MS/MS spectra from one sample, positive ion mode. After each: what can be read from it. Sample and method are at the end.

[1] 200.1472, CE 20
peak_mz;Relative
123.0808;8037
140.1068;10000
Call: Best ion formula, uncertain: C10H19N2O2+. The selected precursor is its M+1 isotope peak. Eluted at 194 s.

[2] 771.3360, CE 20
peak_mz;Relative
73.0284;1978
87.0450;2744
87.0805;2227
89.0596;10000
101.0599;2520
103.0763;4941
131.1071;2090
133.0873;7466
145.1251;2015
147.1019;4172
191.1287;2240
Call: Fragments with one fitting formula: 89.0596 C4H9O2+, 87.0450 C4H7O2+, 73.0284 C3H5O2+. Commonly read as 89.0596 (polyethylene glycol unit), though other structures fit. Formula: undetermined. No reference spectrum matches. The spectrum may be mixed. Eluted at 195 s.

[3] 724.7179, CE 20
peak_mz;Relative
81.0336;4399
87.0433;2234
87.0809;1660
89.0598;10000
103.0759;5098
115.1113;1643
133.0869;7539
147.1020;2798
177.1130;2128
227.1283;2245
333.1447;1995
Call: Fragments with one fitting formula: 89.0598 C4H9O2+, 87.0433 C4H7O2+. Commonly read as 89.0598 (polyethylene glycol unit), though other structures fit. Formula: undetermined. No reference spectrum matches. The spectrum may be mixed. Eluted at 191 s.

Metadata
Organism: Homo sapiens
Acquired on: Bruker Impact II QqTOF
Clinical group: decompensated NAFLD-related cirrhosis
Method: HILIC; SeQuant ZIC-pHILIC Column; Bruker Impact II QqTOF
Material: serum
This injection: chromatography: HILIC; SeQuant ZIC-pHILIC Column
Study: Cirrhosis-related metabolomics study
